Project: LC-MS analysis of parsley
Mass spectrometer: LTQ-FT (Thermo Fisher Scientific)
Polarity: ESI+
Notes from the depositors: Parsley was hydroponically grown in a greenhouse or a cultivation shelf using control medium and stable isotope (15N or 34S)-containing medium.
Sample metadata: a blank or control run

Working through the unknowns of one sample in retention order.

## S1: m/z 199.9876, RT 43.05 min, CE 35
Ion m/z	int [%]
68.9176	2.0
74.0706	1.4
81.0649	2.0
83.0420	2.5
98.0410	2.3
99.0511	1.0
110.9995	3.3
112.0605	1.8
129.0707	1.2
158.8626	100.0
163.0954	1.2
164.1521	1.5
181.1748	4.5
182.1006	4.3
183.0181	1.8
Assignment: Reads as inorganic or metal-containing ion. A better scan would help confirm this. Estimated probability 0.78. The spectrum may be mixed.

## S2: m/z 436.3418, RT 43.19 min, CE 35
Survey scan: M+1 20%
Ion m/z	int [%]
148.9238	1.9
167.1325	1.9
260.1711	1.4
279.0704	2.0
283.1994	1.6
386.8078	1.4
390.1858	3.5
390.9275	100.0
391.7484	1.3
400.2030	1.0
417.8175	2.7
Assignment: Ion formula probably C26H46NO4+. Much of the strong signal is not assigned to this ion.

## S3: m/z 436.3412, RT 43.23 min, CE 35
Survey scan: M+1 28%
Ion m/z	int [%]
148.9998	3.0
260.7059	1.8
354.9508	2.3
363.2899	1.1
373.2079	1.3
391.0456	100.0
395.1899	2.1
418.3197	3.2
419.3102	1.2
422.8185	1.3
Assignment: Ion formula probably C26H46NO4+. Much of the strong signal is not assigned to this ion.

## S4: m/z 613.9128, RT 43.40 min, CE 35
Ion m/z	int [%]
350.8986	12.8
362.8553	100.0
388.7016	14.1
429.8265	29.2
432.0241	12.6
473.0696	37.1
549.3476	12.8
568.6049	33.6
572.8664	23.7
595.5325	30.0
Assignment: Reads as inorganic or metal-containing ion. Estimated probability 0.65. The spectrum may be mixed.

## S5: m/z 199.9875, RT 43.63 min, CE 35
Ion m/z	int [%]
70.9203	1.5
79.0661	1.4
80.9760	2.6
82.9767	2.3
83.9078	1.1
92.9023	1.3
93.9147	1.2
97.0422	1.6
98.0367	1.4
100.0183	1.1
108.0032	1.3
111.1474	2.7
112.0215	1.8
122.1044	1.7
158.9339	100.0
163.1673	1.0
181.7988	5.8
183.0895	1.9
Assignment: Reads as inorganic or metal-containing ion. Estimated probability 0.65.

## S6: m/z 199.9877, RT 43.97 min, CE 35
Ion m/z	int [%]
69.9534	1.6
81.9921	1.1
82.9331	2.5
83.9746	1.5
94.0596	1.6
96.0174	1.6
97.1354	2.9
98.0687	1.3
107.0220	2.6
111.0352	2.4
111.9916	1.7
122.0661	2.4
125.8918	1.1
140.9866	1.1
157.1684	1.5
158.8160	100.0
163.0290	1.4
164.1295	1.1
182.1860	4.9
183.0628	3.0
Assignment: Reads as inorganic or metal-containing ion. A better scan would help confirm this. Estimated probability 0.78.

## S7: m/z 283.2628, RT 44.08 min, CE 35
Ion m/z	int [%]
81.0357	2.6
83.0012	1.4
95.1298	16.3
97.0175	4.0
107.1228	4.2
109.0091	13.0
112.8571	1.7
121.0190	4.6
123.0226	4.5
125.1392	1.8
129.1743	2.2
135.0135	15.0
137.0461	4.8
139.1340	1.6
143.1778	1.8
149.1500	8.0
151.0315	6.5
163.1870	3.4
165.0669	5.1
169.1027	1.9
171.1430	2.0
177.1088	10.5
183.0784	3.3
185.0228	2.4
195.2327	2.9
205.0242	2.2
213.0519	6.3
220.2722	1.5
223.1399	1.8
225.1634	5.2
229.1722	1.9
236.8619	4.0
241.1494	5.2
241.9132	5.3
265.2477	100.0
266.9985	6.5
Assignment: Ion formula probably C18H35O2+. Much of the strong signal is not assigned to this ion.

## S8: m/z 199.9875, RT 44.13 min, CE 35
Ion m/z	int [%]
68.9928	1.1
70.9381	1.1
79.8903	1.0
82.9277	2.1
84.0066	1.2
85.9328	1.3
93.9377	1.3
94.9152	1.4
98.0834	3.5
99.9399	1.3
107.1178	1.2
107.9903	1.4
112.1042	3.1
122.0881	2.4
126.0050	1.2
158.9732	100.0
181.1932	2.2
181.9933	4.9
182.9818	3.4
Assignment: Reads as inorganic or metal-containing ion. A better scan would help confirm this. Estimated probability 0.78. The spectrum may be mixed.

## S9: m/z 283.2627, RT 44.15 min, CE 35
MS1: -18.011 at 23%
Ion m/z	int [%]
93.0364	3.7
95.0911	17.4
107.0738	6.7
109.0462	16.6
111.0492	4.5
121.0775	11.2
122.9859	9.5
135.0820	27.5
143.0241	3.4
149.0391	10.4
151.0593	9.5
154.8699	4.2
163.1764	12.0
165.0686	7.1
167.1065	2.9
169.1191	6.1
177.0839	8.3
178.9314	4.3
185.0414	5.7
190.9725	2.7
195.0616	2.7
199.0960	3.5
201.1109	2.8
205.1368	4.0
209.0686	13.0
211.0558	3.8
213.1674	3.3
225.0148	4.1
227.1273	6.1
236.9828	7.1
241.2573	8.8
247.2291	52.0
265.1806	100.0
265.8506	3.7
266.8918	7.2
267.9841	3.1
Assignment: Ion formula probably C18H35O2+. Much of the strong signal is not assigned to this ion.

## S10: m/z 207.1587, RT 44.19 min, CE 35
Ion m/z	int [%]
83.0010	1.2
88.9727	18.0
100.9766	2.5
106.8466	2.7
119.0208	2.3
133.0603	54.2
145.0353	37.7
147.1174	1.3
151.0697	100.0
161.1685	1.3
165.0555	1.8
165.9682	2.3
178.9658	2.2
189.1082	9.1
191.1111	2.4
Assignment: Ion formula probably C10H23O4+. A better scan would help confirm this. Much of the strong signal is not assigned to this ion. The spectrum may be mixed.

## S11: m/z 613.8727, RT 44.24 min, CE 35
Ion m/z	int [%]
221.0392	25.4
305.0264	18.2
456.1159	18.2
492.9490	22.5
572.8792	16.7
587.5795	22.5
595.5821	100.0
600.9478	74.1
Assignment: Reads as inorganic or metal-containing ion. Estimated probability 0.65. The spectrum may be mixed.

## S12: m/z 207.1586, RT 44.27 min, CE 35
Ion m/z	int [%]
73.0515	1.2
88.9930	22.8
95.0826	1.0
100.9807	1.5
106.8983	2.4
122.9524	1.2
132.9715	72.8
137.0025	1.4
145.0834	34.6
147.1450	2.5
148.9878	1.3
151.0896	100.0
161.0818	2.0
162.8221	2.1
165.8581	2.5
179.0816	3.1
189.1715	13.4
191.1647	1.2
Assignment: Ion formula probably C10H23O4+. A better scan would help confirm this. Much of the strong signal is not assigned to this ion. The spectrum may be mixed.

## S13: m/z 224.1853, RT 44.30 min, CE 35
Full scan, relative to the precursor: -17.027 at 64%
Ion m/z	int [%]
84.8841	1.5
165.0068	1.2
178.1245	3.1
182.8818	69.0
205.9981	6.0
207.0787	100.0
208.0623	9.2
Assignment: Ion formula probably C10H26NO4+. Another ion of the same compound would help confirm this. Much of the strong signal is not assigned to this ion.

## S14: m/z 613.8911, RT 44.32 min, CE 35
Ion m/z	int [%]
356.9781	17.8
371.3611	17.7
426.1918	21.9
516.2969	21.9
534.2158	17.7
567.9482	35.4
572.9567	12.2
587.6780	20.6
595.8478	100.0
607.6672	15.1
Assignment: Reads as inorganic or metal-containing ion. Estimated probability 0.65.

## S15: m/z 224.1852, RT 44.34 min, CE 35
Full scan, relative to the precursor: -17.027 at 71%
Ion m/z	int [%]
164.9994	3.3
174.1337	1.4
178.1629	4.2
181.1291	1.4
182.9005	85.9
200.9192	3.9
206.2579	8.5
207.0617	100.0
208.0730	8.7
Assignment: Ion formula probably C10H26NO4+. Another ion of the same compound would help confirm this. Much of the strong signal is not assigned to this ion.
